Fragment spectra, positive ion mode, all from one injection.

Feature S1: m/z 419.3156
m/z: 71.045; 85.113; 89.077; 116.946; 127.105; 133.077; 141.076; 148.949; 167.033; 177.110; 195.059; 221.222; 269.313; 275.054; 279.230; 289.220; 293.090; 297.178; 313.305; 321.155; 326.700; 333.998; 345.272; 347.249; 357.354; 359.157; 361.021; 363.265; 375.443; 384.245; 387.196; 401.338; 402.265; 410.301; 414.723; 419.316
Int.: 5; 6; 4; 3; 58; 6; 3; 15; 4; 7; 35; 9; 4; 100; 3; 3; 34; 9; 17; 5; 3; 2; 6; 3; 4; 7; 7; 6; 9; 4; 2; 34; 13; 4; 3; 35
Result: Best ion formula, uncertain: C26H43O4+. A better scan would help confirm this. Much of the strong signal is not assigned to this ion. Retention time: 1664 s.

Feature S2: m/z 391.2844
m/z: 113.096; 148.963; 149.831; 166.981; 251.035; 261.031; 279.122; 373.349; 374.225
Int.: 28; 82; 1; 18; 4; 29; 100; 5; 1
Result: Best ion formula, uncertain: C24H39O4+. Much of the strong signal is not assigned to this ion. Retention time: 1666 s.

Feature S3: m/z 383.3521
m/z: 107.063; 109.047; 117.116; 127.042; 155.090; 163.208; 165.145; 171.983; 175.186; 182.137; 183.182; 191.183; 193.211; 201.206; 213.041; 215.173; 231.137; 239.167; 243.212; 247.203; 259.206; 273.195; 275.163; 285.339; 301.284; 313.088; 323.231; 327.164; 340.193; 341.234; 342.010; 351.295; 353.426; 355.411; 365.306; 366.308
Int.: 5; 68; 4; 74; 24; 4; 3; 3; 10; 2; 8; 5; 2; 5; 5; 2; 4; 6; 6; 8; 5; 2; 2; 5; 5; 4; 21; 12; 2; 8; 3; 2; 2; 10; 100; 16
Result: The ion is C24H47O3+. A better scan would help confirm this. Much of the strong signal is not assigned to this ion. Retention time: 1667 s.

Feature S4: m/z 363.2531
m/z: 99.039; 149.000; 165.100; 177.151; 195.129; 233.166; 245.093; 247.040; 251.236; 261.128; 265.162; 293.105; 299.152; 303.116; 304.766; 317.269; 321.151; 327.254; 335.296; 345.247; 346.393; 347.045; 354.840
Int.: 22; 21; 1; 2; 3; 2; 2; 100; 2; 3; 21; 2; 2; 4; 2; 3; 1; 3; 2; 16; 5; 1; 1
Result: Best ion formula, uncertain: C22H35O4+. Much of the strong signal is not assigned to this ion. Retention time: 1671 s.

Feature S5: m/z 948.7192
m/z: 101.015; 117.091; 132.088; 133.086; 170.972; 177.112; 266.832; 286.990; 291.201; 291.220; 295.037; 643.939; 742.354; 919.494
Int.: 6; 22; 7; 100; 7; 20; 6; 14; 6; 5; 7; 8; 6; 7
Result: C48H102NO16+; most likely C48H98O16 as [M+NH4]+. No structure assigned. Retention time: 1671 s.
Structure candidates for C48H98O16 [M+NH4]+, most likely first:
  30% CCCCCCCCCCCCCCCCCCOCCOCCOCCOCCOCCOCCOCCOCCOCCOCCOCCOCCOCCOCCOCCO
  70% something else
Fragment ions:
  m/z 177.112 C8H17O4+
  m/z 133.086 C6H13O3+
  m/z 117.091 C6H13O2+

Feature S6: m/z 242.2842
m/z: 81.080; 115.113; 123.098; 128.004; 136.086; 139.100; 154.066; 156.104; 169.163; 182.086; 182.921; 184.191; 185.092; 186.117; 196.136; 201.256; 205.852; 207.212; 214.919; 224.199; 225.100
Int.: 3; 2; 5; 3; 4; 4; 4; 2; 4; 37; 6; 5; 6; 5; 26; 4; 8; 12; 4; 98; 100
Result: The ion is C16H36N+. Much of the strong signal is not assigned to this ion. Retention time: 1685 s.

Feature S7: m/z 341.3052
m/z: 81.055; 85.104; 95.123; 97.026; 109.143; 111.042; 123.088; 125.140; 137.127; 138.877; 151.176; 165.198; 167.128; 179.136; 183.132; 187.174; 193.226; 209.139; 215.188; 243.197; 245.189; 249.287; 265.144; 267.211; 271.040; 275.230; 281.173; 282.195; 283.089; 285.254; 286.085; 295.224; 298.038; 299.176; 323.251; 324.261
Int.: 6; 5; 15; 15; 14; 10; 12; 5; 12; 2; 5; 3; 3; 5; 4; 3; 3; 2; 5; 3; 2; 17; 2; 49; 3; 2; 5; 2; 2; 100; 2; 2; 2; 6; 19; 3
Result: Best ion formula, uncertain: C21H41O3+. Retention time: 1689 s.

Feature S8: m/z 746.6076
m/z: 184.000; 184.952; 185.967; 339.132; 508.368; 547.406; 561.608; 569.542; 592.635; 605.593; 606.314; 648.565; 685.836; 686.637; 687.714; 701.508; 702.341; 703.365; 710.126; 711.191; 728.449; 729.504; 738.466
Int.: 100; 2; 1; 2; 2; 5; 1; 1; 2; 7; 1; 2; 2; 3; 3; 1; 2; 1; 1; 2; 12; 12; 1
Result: Best ion formula, uncertain: C42H85NO7P+. Retention time: 1695 s.
Fragment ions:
  m/z 184.000 C3H7NO6P+

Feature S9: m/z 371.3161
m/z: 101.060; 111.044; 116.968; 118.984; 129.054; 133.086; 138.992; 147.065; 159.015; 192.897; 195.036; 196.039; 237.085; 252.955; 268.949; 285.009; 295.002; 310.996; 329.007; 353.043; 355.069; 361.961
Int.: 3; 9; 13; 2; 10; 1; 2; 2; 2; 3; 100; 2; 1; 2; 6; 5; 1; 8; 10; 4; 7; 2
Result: The ion is C22H43O4+. Much of the strong signal is not assigned to this ion. Retention time: 1696 s.

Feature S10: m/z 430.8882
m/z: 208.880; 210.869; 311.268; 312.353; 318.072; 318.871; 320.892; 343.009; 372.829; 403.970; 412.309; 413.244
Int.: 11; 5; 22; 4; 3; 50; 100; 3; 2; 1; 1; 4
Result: Reads as inorganic or metal-containing ion. A better scan would help confirm this. Retention time: 1701 s.

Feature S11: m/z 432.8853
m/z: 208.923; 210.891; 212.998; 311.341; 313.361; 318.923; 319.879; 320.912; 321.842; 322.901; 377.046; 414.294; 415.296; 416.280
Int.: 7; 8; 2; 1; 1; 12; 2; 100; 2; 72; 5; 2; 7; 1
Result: Reads as inorganic or metal-containing ion. Retention time: 1705 s.

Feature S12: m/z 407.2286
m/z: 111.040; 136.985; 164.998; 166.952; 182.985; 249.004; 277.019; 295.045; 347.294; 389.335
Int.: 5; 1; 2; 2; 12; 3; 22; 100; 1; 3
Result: The ion is C20H39O4S2+. A better scan would help confirm this. Much of the strong signal is not assigned to this ion. Retention time: 1716 s.

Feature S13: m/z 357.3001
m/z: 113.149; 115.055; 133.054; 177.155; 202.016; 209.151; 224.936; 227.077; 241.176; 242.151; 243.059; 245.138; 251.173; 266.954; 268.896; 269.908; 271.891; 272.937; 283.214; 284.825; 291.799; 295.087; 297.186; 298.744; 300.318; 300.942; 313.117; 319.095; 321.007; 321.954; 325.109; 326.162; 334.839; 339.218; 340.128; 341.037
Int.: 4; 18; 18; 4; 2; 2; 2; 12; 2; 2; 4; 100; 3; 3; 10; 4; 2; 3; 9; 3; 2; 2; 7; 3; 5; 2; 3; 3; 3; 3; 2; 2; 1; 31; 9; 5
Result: Best ion formula, uncertain: C21H41O4+. A better scan would help confirm this. Much of the strong signal is not assigned to this ion. Retention time: 1720 s.

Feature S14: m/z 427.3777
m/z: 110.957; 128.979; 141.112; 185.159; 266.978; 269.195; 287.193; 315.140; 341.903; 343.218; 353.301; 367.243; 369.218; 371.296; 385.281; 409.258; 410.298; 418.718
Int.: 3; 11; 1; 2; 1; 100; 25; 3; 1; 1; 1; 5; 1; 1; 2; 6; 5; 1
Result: The ion is C26H51O4+. A better scan would help confirm this. Much of the strong signal is not assigned to this ion. Retention time: 1729 s.

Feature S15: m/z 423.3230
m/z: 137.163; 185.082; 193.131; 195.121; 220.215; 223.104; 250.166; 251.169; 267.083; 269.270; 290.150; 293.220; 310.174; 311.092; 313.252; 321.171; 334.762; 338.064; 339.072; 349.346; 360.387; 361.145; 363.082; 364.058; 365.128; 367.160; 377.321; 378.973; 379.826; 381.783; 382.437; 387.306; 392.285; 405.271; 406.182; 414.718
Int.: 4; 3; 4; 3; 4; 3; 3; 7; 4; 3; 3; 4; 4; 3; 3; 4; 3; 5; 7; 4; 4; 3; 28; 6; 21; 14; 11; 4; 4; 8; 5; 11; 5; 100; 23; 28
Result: Best ion formula, uncertain: C27H44NaO2+. Another ion of the same compound would help confirm this. Retention time: 1735 s.

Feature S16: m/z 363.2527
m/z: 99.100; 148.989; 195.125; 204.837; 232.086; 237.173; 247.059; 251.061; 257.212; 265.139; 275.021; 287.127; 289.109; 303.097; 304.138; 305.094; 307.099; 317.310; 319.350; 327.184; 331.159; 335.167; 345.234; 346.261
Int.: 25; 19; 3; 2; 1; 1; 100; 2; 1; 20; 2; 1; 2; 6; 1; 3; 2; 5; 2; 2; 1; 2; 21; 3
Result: The ion is C22H35O4+. A better scan would help confirm this. Much of the strong signal is not assigned to this ion. Retention time: 1756 s.

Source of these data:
Organism or sample type: Homo sapiens
Mass spectrometer: LTQ Orbitrap Velos
This injection: time: 12 h; method: lipidomics LC-MS/MS, positive mode, C18 column, LTQ Orbitrap Velos; extract: MPLEx chloroform/methanol, organic phase (lipids); strain: Calu-3; treatment: mock infection; material: cultured lung cells, lipid extract
Data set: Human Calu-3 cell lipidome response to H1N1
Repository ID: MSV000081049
